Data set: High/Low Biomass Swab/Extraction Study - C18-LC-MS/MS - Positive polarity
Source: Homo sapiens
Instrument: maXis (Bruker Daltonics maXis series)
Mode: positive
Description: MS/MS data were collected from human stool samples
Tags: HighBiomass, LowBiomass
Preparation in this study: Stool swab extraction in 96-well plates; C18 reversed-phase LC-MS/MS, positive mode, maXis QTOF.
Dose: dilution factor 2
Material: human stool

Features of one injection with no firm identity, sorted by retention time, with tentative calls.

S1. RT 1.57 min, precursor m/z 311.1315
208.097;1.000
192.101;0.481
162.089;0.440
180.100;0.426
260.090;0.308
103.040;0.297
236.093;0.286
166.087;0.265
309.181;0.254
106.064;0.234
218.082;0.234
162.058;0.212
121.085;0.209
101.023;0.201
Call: Fragments with one fitting formula: 121.085 C5H13O3+, 101.023 C4H5O3+.

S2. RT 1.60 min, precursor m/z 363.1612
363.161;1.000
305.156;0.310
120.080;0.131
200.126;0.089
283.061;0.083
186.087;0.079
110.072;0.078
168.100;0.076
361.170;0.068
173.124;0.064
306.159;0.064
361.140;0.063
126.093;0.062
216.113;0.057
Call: Fragments with one fitting formula: 120.080 C8H10N+. Possible markers: 120.080 (phenylalanine immonium).

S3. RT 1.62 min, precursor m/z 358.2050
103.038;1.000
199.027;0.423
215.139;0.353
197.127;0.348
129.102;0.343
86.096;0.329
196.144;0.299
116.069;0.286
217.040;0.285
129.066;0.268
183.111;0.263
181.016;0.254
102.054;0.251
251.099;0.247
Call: Fragments with one fitting formula: 129.102 C6H13N2O+, 129.066 C5H9N2O2+, 103.038 C4H7O3+, 102.054 C4H8NO2+, 86.096 C5H12N+. Possible markers: 86.096 (leucine or isoleucine immonium).

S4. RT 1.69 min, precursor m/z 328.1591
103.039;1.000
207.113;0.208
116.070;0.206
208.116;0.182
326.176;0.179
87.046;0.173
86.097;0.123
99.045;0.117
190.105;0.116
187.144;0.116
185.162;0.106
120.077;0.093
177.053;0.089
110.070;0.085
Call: Fragments with one fitting formula: 116.070 C5H10NO2+, 110.070 C5H8N3+, 103.039 C4H7O3+. Candidate ion formulas, none certain: C12H26NO9+ 0.09.

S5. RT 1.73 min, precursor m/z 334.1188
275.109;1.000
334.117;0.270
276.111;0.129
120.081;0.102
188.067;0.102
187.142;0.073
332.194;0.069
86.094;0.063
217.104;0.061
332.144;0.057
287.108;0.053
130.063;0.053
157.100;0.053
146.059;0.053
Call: Fragments with one fitting formula: 157.100 C12H13+, 120.081 C8H10N+.

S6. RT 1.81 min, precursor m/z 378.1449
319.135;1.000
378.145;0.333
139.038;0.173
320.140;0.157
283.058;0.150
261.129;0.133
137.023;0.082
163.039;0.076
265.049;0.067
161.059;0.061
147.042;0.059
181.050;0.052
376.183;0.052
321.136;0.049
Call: Fragments with one fitting formula: 139.038 C7H7O3+. Candidate ion formulas, none certain: C16H25N3NaO4S+ 0.09.

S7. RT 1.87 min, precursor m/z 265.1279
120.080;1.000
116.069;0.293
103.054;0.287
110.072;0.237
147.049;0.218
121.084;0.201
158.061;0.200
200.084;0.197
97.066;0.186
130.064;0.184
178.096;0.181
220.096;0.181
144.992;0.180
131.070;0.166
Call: Fragments with one fitting formula: 131.070 C6H11O3+, 130.064 C9H8N+, 120.080 C8H10N+. Possible markers: 130.064 (indole methylene), 120.080 (phenylalanine immonium). Candidate ion formulas, none certain: C12H17N4O3+ 0.08.

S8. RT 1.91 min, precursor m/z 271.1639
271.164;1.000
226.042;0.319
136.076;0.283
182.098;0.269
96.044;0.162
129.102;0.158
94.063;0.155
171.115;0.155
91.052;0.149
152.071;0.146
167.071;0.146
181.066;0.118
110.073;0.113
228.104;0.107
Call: Fragments with one fitting formula: 136.076 C8H10NO+, 129.102 C6H13N2O+, 96.044 C5H6NO+. Possible markers: 136.076 (tyrosine immonium).

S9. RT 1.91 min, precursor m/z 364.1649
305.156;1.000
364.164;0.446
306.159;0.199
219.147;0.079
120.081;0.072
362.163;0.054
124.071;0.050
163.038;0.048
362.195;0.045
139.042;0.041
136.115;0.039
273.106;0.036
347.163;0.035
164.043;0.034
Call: Tentative composition C21H22N3O3+.

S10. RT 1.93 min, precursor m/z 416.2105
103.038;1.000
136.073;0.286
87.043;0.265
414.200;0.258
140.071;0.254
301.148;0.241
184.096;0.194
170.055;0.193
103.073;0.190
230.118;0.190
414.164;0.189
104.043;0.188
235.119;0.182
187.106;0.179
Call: Fragments with one fitting formula: 170.055 C6H8N3O3+, 140.071 C7H10NO2+, 103.038 C4H7O3+.

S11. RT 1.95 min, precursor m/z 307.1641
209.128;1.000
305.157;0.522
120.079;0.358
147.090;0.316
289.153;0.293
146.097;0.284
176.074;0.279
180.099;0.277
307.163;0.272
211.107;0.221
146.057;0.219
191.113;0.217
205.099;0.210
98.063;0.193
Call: Losses from the precursor: H2O to 289.153.

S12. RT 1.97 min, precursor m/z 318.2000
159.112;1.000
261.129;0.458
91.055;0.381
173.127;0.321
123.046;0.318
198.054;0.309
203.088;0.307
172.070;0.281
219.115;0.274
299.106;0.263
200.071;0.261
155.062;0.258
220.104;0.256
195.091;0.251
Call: Fragments with one fitting formula: 172.070 C6H10N3O3+.

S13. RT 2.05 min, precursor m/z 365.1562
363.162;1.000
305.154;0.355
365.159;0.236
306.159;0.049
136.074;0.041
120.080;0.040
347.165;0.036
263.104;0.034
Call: Tentative composition C14H30KO8+. Another ion of the same compound would help confirm this. Some main peaks are unassigned, so the spectrum may be mixed.

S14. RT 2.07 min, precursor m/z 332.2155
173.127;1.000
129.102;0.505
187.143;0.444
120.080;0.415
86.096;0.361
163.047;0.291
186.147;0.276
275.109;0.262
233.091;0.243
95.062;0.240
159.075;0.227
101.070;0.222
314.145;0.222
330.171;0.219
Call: Fragments with one fitting formula: 159.075 C6H11N2O3+, 129.102 C6H13N2O+, 120.080 C8H10N+, 101.070 C4H9N2O+, 86.096 C5H12N+. Possible markers: 120.080 (phenylalanine immonium), 86.096 (leucine or isoleucine immonium).

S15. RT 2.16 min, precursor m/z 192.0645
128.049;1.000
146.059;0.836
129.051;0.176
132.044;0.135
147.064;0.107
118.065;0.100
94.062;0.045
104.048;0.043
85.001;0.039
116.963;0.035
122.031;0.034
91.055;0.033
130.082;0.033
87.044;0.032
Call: [M+H]+ of C10H9NO3, probably (2-oxo-2,3-dihydro-1H-indol-3-yl)acetic acid, O=C(O)CC1C(O)=Nc2ccccc21. Likely class: Indoles and derivatives.
Annotated peaks: 104.048 = C7H6N+; 118.065 = C8H8N+; 128.049 = C9H6N+; 132.044 = C8H6NO+; 146.059 = C9H8NO+
Structure candidates for C10H9NO3 [M+H]+, most likely first: (2-oxo-2,3-dihydro-1H-indol-3-yl)acetic acid, O=C(O)CC1C(O)=Nc2ccccc21 84%; something else 16%

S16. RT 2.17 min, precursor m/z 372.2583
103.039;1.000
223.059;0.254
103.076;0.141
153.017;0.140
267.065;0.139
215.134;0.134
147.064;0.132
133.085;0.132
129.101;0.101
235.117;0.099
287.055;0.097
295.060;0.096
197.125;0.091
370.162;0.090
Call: Fragments with one fitting formula: 133.085 C6H13O3+, 103.039 C4H7O3+.

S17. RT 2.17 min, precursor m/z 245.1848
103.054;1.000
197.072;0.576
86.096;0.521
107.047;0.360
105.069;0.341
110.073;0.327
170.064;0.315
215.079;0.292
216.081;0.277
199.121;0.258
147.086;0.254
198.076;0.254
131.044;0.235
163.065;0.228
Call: Fragments with one fitting formula: 86.096 C5H12N+. Possible markers: 86.096 (leucine or isoleucine immonium).

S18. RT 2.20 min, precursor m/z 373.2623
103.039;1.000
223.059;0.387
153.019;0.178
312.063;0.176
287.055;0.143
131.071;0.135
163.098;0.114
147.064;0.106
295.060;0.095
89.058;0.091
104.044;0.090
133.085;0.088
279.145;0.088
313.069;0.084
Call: Fragments with one fitting formula: 103.039 C4H7O3+.

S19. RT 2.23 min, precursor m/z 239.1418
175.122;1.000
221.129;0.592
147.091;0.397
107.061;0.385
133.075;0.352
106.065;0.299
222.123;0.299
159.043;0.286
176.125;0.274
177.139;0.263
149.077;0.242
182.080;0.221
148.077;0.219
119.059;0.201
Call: Unassigned.

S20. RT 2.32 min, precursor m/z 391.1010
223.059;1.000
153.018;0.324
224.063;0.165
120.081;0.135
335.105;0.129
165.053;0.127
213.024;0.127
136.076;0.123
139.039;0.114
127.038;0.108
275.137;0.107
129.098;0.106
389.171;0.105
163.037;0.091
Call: Fragments with one fitting formula: 139.039 C7H7O3+, 136.076 C8H10NO+, 127.038 C6H7O3+.

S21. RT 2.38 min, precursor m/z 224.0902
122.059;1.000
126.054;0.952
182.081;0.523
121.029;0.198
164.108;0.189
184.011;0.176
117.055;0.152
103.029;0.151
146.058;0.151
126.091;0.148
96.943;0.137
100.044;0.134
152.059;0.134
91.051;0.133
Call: Composition C11H14NO4+; not identified further. A better scan would help confirm this.

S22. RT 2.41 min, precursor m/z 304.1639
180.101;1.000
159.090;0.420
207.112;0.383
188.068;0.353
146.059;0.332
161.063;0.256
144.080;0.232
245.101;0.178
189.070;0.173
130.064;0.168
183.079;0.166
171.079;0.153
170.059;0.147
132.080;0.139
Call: Tentatively Val-trp, CC(C)C(N)C(=O)NC(Cc1c[nH]c2ccccc12)C(=O)O or a related isomer (C16H21N3O3, [M+H]+). A better scan would help confirm this.
Annotated peaks: 130.064 = C9H8N+; 132.080 = C9H10N+; 144.080 = C10H10N+; 146.059 = C9H8NO+; 159.090 = C10H11N2+; 170.059 = C11H8NO+; 171.079 = C12H11O+; 180.101 = C10H14NO2+; 183.079 = C13H11O+; 207.112 = C11H15N2O2+
Structure candidates, most likely first: Val-trp, CC(C)C(N)C(=O)NC(Cc1c[nH]c2ccccc12)C(=O)O as [M+H]+ 12%; tryptophylvaline, CC(C)C(NC(=O)C(N)Cc1c[nH]c2ccccc12)C(=O)O as [M+H]+ 11%; 3-(1H-indol-3-yl)-2-(pent-4-enoylamino)propanoic acid, C=CCCC(=O)NC(Cc1c[nH]c2ccccc12)C(=O)O as [M+NH4]+ 4%; something else 73%

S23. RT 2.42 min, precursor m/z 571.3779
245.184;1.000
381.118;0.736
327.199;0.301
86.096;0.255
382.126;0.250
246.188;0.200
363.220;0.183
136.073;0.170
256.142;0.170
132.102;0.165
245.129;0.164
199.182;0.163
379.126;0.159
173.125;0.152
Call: Fragments with one fitting formula: 86.096 C5H12N+. Possible markers: 86.096 (leucine or isoleucine immonium).

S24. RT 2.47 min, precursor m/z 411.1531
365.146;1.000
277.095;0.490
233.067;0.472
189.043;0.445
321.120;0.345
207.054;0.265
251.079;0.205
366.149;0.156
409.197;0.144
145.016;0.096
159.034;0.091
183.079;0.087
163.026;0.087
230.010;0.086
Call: Losses from the precursor: CH2O2 to 365.146. Candidate ion formulas, none certain: C14H27N4O8S+ 0.35.

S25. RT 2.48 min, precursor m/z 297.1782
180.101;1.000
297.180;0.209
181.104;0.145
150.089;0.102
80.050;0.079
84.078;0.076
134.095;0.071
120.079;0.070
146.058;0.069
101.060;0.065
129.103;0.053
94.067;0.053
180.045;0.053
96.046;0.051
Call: Fragments with one fitting formula: 134.095 C9H12N+, 101.060 C5H9O2+.

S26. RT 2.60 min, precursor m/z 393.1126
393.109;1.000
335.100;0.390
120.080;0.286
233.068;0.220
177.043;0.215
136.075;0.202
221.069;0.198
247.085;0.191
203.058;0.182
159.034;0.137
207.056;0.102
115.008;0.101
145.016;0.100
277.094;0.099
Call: Fragments with one fitting formula: 136.075 C8H10NO+, 120.080 C8H10N+. Possible markers: 136.075 (tyrosine immonium), 120.080 (phenylalanine immonium).

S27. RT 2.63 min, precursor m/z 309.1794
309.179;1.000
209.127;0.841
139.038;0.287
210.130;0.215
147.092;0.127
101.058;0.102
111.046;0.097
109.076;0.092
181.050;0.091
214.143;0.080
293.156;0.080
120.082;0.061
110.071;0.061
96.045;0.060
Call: Tentative composition C16H25N2O4+.
Annotated peaks: 109.076 = C6H9N2+; 139.038 = C7H7O3+; 209.127 = C11H17N2O2+; 214.143 = C11H20NO3+; 309.179 = precursor

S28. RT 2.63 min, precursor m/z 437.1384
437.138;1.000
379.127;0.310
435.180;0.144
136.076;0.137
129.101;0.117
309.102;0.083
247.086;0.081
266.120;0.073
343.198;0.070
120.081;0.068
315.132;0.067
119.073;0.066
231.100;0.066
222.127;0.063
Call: Fragments with one fitting formula: 136.076 C8H10NO+, 120.081 C8H10N+. Possible markers: 136.076 (tyrosine immonium), 120.081 (phenylalanine immonium).

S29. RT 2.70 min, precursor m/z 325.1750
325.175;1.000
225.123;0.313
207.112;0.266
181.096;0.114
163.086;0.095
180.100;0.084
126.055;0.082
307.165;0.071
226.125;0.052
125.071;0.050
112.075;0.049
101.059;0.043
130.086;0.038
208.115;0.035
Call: Losses from the precursor: H2O to 307.165. Candidate ion formulas, none certain: C16H25N2O5+ 0.93. If right, neutral C16H24N2O5, [M+H]+. Under C16H25N2O5+: fragment formulas: 307.165 C16H23N2O4+, 225.123 C11H17N2O3+, 207.112 C11H15N2O2+, 181.096 C9H13N2O2+, 163.086 C9H11N2O+, 130.086 C6H12NO2+, 126.055 C6H8NO2+, 125.071 C6H9N2O+, 112.075 C6H10NO+, 101.059 C5H9O2+.
